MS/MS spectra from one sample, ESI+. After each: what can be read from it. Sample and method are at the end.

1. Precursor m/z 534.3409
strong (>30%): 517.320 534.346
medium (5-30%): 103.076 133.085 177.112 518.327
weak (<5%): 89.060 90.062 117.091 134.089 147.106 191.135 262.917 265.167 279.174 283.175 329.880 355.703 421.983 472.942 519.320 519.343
Formula candidates: C30H48NO7+, score 0.12. Low-mass fragments fit 89.060 C4H9O2+. Retention 3.1 min.

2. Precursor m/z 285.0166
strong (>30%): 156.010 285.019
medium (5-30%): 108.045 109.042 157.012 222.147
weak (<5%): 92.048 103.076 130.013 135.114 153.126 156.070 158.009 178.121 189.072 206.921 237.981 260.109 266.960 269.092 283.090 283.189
Formula candidates: C10H9N2O6S+, score 0.19. Retention 2.7 min.

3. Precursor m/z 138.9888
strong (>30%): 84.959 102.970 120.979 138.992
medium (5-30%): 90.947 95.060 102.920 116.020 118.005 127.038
Reads as inorganic or metal-containing ion. This scan alone may not settle the call. Confidence 0.63. Retention 2.2 min.

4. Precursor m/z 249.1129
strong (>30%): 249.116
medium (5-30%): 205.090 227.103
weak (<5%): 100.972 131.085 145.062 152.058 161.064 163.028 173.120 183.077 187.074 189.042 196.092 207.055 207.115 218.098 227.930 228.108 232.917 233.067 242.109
Reads as calcium adduct ion (CaC9H20N3ONa+). Confidence 0.59. Retention 2.7 min.

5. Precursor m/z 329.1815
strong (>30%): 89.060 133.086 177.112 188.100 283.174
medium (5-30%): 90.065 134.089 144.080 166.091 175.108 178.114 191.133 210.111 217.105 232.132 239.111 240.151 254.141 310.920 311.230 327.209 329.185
Losses from the precursor: CH2O2 to 283.174. Low-mass fragments fit 89.060 C4H9O2+. Retention 3.0 min.

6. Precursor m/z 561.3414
strong (>30%): 87.042 103.075 [C5H11O2+] 147.101 [C7H15O3+] 191.127 [C9H19O4+] 221.132 [C17H17+] 561.346 [C25H53O13+ precursor]
medium (5-30%): 89.059 [C4H9O2+] 104.081 121.086 [C5H13O3+] 133.087 [C6H13O3+] 161.118 [C8H17O3+] 175.097 [C8H15O4+] 177.115 219.117 [C17H15+] 283.167 [C19H23O2+] 297.190 [C13H29O7+] 333.192 383.226 [C17H35O9+] 385.250 411.249 415.257 [C18H39O10+] 447.895
Ion formula probably C25H53O13+. This scan alone may not settle the call. Confidence 0.70. Retention 3.1 min.
Chance of each structure for C25H52O13 [M+H]+: COCCOCCOCCOCCOCCOCCOCCOCCOCCOCCOCCOCCO 0.24 | CC(O)COCCOCCOCCOCCOCCOCCOCCOCCOCCOCCOCCO 0.04 | none of these 0.72

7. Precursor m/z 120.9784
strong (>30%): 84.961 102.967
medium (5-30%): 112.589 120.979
Reads as inorganic or metal-containing ion. This scan alone may not settle the call. Confidence 0.75. Retention 2.1 min.

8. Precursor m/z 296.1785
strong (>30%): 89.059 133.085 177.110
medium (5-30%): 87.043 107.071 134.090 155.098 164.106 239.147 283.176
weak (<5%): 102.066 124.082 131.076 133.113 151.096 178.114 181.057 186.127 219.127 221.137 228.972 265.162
Low-mass fragments fit 89.059 C4H9O2+, 87.043 C4H7O2+. Retention 3.0 min.

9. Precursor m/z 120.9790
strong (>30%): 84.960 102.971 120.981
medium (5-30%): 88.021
Reads as inorganic or metal-containing ion. This scan alone may not settle the call. Confidence 0.68. Retention 2.1 min.

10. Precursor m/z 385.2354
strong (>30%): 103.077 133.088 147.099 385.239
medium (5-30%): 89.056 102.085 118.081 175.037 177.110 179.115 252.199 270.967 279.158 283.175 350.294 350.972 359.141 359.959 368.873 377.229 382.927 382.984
Ion formula probably C24H33O4+. Some main peaks are unassigned, so the spectrum may be mixed. Retention 2.8 min.

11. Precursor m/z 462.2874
strong (>30%): 393.206 445.265 [C19H41O11+] 462.290 [C19H44NO11+ precursor]
medium (5-30%): 133.084 [C6H13O3+] 145.085 [C7H13O3+] 195.122 [C8H19O5+] 218.985 263.117 303.086 356.101 371.250 394.205 414.170 414.197 446.260 [C18H40NO11+]
weak (<5%): 177.125 239.157 256.875 274.880 392.836 428.852 447.255
Likely formula C19H40O11 ([M+NH4]+, ion C19H44NO11+). Class: Glycerolipids. This scan alone may not settle the call. Confidence 0.87. Retention 2.5 min.

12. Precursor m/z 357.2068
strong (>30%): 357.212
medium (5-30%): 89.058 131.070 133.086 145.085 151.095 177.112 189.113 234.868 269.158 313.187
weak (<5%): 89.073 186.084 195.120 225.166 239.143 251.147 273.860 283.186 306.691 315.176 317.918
Losses from the precursor: C5H8O4 to 225.166. Low-mass fragments fit 89.058 C4H9O2+. Retention 2.2 min.

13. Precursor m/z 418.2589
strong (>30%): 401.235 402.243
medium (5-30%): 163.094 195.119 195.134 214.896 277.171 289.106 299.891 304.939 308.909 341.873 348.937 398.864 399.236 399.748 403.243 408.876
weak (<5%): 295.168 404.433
Losses from the precursor: NH3 to 401.235. Retention 2.4 min.

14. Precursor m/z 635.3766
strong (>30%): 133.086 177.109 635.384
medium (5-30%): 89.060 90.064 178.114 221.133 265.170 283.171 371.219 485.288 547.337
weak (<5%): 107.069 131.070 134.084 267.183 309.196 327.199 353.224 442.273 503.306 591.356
Low-mass fragments fit 107.069 C4H11O3+, 89.060 C4H9O2+. Retention 3.0 min.

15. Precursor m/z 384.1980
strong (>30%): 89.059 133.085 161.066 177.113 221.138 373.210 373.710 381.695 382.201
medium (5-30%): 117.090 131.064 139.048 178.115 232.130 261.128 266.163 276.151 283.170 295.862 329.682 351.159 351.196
Low-mass fragments fit 89.059 C4H9O2+. Retention 3.2 min.

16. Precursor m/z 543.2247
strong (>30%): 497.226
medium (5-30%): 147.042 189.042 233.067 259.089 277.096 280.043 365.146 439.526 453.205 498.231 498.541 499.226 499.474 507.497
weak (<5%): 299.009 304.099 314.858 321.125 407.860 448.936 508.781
Formula candidates: C33H32N2NaO4+, score 0.29. Retention 2.7 min.

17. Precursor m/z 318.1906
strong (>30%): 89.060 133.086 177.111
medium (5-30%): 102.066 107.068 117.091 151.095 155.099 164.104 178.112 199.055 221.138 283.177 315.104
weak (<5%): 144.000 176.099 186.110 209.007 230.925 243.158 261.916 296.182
Formula candidates: C15H28NO6+, score 0.55. Top candidate: [M+H]+ of C15H27NO6. Assuming C15H28NO6+: fragments: 243.158 C13H23O4+, 221.138 C10H21O5+, 177.111 C8H17O4+, 151.095 C6H15O4+, 133.086 C6H13O3+, 117.091 C6H13O2+, 89.060 C4H9O2+. Retention 3.0 min.

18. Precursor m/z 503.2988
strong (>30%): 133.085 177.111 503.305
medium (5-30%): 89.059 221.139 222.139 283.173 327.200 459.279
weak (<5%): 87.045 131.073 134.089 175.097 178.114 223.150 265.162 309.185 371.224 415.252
Low-mass fragments fit 89.059 C4H9O2+, 87.045 C4H7O2+. Retention 2.8 min.

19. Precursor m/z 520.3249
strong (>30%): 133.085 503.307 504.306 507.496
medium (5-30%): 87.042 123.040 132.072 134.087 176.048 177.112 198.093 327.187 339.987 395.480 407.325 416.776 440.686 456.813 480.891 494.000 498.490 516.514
Low-mass fragments fit 87.042 C4H7O2+. Retention 2.8 min.

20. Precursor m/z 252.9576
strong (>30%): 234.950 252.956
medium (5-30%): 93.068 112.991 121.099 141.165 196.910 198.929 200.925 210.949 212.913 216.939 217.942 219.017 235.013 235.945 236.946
Reads as inorganic or metal-containing ion. Confidence 0.80. Retention 2.4 min.

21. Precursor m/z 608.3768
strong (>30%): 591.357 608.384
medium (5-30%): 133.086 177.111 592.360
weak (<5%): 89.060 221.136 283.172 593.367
Formula candidates: C33H54NO9+, score 0.19. Low-mass fragments fit 89.060 C4H9O2+. Retention 3.0 min.

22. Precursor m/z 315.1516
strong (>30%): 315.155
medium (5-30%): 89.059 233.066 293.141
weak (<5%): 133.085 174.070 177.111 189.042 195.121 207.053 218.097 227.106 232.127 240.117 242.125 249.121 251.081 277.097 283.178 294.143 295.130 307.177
Losses from the precursor: C2H5NO2 to 240.117. Low-mass fragments fit 89.059 C4H9O2+. Retention 3.0 min.

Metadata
Organism or sample type: Homo sapiens
Mass spectrometer: maXis
Extract: ethanol-water 1:1
Method: C18 reverse phase, ESI positive, maXis
Material: facial skin swab
Clinical group: healthy
Dataset: Shiseido skin samples
MassIVE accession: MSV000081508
